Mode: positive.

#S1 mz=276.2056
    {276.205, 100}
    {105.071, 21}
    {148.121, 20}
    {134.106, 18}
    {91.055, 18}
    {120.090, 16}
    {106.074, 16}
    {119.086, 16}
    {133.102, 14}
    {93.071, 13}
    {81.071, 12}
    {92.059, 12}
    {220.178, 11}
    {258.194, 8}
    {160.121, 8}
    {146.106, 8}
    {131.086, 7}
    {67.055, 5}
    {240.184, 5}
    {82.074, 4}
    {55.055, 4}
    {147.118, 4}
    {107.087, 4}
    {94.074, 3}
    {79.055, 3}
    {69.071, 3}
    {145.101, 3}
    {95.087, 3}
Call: Best ion formula, uncertain: C18H27O2+. What was isolated is the M+1 isotope of that ion. RT 267 s.

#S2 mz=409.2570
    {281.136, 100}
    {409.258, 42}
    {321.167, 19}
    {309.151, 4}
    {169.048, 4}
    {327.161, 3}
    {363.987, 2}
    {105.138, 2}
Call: Best ion formula, uncertain: C21H38NaO6+. RT 269 s.
Annotated peaks: 169.048 C6H10NaO4+; 281.136 C13H22NaO5+ (loss of C8H16O); 321.167 C16H26NaO5+ (loss of C5H12O); 409.258 precursor

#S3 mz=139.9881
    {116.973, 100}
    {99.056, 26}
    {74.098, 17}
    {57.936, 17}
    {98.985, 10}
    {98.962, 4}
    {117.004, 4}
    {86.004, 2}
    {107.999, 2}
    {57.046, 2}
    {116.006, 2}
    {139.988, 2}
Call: Reads as inorganic or metal-containing ion. This scan alone may not settle the call. RT 269 s.

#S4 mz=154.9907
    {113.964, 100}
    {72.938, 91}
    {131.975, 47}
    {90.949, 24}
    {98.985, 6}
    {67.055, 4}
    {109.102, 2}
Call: Reads as inorganic or metal-containing ion. RT 270 s.

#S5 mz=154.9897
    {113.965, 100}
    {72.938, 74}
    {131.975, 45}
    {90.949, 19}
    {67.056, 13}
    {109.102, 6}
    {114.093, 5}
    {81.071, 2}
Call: Reads as inorganic or metal-containing ion. RT 272 s.

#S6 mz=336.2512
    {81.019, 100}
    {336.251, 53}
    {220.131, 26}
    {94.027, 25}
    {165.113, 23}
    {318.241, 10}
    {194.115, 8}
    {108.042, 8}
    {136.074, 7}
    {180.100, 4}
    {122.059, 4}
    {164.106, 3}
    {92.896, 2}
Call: Likely formula C18H35NO3 ([M+Na]+, ion C18H35NNaO3+). RT 273 s.
Annotated peaks: 94.027 C3H5NNaO+; 108.042 C4H7NNaO+; 136.074 C6H11NNaO+; 194.115 C9H17NNaO2+ (loss of C9H18O); 220.131 C11H19NNaO2+ (loss of C7H16O); 318.241 C18H33NNaO2+ (loss of H2O); 336.251 precursor

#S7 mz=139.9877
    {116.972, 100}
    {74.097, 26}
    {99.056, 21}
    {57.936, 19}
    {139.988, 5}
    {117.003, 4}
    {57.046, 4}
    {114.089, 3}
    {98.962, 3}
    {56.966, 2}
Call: Reads as inorganic or metal-containing ion. This scan alone may not settle the call. RT 274 s.

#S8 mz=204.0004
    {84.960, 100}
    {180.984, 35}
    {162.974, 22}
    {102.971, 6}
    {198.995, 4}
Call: Reads as inorganic or metal-containing ion. RT 274 s.

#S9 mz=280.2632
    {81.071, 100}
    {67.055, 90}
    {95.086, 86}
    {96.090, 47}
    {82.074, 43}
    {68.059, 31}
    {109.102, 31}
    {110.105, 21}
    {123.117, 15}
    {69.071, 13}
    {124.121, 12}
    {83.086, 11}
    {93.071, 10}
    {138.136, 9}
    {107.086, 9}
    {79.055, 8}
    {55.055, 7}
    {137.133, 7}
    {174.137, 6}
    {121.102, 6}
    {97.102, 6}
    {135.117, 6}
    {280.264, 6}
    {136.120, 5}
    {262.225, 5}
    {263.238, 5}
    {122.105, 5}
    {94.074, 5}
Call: Composition C18H34NO+; not identified further. Class: Fatty Acyls. This scan alone may not settle the call. RT 275 s.
Annotated peaks: 55.055 C4H7+; 67.055 C5H7+; 69.071 C5H9+; 79.055 C6H7+; 81.071 C6H9+ (loss of C12H25NO); 83.086 C6H11+ (loss of C12H23NO); 93.071 C7H9+ (loss of C11H25NO); 95.086 C7H11+ (loss of C11H23NO); 97.102 C7H13+ (loss of C11H21NO); 107.086 C8H11+ (loss of C10H23NO); 109.102 C8H13+ (loss of C10H21NO); 121.102 C9H13+ (loss of C9H21NO); 123.117 C9H15+ (loss of C9H19NO); 135.117 C10H15+ (loss of C8H19NO); 137.133 C10H17+ (loss of C8H17NO); 263.238 C18H31O+ (loss of NH3); 280.264 precursor

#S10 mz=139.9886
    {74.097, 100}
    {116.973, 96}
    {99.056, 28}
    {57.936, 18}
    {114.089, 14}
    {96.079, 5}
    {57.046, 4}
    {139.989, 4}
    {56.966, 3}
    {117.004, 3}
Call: Reads as inorganic or metal-containing ion. This scan alone may not settle the call. RT 277 s.

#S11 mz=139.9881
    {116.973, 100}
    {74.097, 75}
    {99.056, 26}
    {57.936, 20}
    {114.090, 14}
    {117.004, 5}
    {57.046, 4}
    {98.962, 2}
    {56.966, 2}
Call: Reads as inorganic or metal-containing ion. This scan alone may not settle the call. RT 279 s.

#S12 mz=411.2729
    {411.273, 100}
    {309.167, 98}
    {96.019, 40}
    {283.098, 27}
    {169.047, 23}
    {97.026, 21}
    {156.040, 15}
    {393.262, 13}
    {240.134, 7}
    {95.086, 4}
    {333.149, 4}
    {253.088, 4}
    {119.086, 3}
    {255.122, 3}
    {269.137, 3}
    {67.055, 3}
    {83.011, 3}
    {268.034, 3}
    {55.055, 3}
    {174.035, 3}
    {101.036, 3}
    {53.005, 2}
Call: Likely formula C21H40O6 ([M+Na]+, ion C21H40NaO6+). This scan alone may not settle the call. RT 279 s.
Annotated peaks: 95.086 C7H11+; 97.026 C3H6NaO2+; 169.047 C6H10NaO4+; 309.167 C15H26NaO5+ (loss of C6H14O); 393.262 C21H38NaO5+ (loss of H2O); 411.273 precursor

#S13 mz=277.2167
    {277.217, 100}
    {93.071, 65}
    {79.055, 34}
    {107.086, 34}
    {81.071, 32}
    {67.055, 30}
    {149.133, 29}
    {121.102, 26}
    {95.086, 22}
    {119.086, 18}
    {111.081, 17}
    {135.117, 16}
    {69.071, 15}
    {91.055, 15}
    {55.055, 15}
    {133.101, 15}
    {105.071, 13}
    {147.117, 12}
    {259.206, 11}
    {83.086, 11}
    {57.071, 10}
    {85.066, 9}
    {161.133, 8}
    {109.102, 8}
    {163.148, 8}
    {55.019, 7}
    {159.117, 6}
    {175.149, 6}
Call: Composition C18H29O2+; not identified further. This scan alone may not settle the call. RT 280 s.
Annotated peaks: 55.019 C3H3O+; 55.055 C4H7+; 57.071 C4H9+; 67.055 C5H7+; 69.071 C5H9+; 79.055 C6H7+ (loss of C12H22O2); 81.071 C6H9+ (loss of C12H20O2); 83.086 C6H11+ (loss of C12H18O2); 85.066 C5H9O+ (loss of C13H20O); 91.055 C7H7+ (loss of C11H22O2); 93.071 C7H9+ (loss of C11H20O2); 95.086 C7H11+ (loss of C11H18O2); 105.071 C8H9+ (loss of C10H20O2); 107.086 C8H11+ (loss of C10H18O2); 109.102 C8H13+ (loss of C10H16O2); 111.081 C7H11O+ (loss of C11H18O); 119.086 C9H11+ (loss of C9H18O2); 121.102 C9H13+ (loss of C9H16O2); 135.117 C10H15+ (loss of C8H14O2); 147.117 C11H15+ (loss of C7H14O2); 149.133 C11H17+ (loss of C7H12O2); 159.117 C12H15+ (loss of C6H14O2); 161.133 C12H17+ (loss of C6H12O2); 163.148 C12H19+ (loss of C6H10O2); 175.149 C13H19+ (loss of C5H10O2); 259.206 C18H27O+ (loss of H2O); 277.217 precursor

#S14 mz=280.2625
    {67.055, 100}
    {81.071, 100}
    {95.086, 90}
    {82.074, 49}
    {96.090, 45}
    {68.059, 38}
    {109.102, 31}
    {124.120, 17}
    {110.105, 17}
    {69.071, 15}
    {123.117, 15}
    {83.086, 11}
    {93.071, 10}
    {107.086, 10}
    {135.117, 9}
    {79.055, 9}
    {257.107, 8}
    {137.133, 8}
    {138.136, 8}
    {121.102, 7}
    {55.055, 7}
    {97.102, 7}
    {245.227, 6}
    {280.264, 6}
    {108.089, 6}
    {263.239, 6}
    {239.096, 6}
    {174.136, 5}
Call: Best ion formula, uncertain: C18H34NO+. RT 280 s.
Annotated peaks: 55.055 C4H7+; 67.055 C5H7+; 69.071 C5H9+; 79.055 C6H7+; 81.071 C6H9+ (loss of C12H25NO); 83.086 C6H11+ (loss of C12H23NO); 93.071 C7H9+ (loss of C11H25NO); 95.086 C7H11+ (loss of C11H23NO); 97.102 C7H13+ (loss of C11H21NO); 107.086 C8H11+ (loss of C10H23NO); 109.102 C8H13+ (loss of C10H21NO); 121.102 C9H13+ (loss of C9H21NO); 123.117 C9H15+ (loss of C9H19NO); 135.117 C10H15+ (loss of C8H19NO); 137.133 C10H17+ (loss of C8H17NO); 245.227 C18H29+ (loss of H2O + NH3); 263.239 C18H31O+ (loss of NH3); 280.264 precursor

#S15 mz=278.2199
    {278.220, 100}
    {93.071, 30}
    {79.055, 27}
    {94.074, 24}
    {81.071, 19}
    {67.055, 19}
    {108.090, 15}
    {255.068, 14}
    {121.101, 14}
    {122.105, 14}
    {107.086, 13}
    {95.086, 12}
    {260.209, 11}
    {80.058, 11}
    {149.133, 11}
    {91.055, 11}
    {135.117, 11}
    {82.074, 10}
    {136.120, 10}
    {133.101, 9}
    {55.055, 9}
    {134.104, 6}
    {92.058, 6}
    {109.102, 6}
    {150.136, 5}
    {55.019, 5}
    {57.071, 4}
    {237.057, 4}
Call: Composition C18H29O2+; not identified further. What was isolated is the M+1 isotope of that ion. RT 281 s.

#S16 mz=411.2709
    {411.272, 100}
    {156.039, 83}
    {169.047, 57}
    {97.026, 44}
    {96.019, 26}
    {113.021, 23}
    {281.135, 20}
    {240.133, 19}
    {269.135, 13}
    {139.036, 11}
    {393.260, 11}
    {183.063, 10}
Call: Likely formula C21H40O6 ([M+Na]+, ion C21H40NaO6+). RT 285 s.
Annotated peaks: 97.026 C3H6NaO2+; 113.021 C3H6NaO3+; 139.036 C5H8NaO3+; 169.047 C6H10NaO4+; 183.063 C7H12NaO4+; 269.135 C12H22NaO5+ (loss of C9H18O); 281.135 C13H22NaO5+ (loss of C8H18O); 393.260 C21H38NaO5+ (loss of H2O); 411.272 precursor

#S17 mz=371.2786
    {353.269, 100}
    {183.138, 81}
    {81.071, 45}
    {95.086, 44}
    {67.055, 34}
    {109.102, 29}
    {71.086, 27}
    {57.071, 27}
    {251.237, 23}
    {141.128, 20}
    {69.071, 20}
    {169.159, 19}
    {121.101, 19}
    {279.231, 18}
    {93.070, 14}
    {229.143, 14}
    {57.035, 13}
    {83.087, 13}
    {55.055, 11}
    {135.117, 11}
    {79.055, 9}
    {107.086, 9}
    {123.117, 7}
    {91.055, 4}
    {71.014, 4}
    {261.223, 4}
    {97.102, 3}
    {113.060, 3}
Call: Tentatively the lipid MG 18:2;O (C21H38O5, [M+H]+). RT 287 s.
Annotated peaks: 55.055 C4H7+; 57.035 C3H5O+; 57.071 C4H9+; 67.055 C5H7+; 69.071 C5H9+; 71.086 C5H11+; 79.055 C6H7+; 81.071 C6H9+; 83.087 C6H11+; 93.070 C7H9+; 95.086 C7H11+; 107.086 C8H11+; 109.102 C8H13+; 121.101 C9H13+; 123.117 C9H15+; 135.117 C10H15+; 141.128 C9H17O+; 169.159 C11H21O+; 183.138 C11H19O2+ (loss of C10H20O3); 229.143 C12H21O4+ (loss of C9H18O); 251.237 C17H31O+ (loss of C4H8O4); 279.231 C18H31O2+ (loss of C3H8O3); 353.269 C21H37O4+ (loss of H2O)

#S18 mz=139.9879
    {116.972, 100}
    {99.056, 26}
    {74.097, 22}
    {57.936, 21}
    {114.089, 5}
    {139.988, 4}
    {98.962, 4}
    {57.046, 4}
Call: Reads as inorganic or metal-containing ion. This scan alone may not settle the call. RT 287 s.

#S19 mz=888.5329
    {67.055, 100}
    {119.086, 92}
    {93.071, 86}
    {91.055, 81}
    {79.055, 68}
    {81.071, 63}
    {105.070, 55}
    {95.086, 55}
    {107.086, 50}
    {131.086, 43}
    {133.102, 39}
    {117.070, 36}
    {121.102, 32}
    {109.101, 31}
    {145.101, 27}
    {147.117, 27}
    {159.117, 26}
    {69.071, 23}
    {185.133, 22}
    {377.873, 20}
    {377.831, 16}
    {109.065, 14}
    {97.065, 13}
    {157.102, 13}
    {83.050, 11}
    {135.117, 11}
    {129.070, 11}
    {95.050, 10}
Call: Fragments with one fitting formula: 157.102 C12H13+, 147.117 C11H15+, 135.117 C10H15+, 131.086 C10H11+, 129.070 C10H9+, 121.102 C9H13+, 119.086 C9H11+, 117.070 C9H9+, 109.101 C8H13+, 107.086 C8H11+, 105.070 C8H9+, 95.086 C7H11+, 93.071 C7H9+, 91.055 C7H7+, 81.071 C6H9+, 79.055 C6H7+, 69.071 C5H9+, 67.055 C5H7+. Commonly read as 91.055 (benzyl or tropylium), though other structures fit. RT 288 s.

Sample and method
Sample origin: Plumbago aphylla
Acquired on: Q Exactive
Extract: ethyl acetate (100%)
Method: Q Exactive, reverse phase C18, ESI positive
Material: leaves
Project: sdiv ecometabolomics toydataset
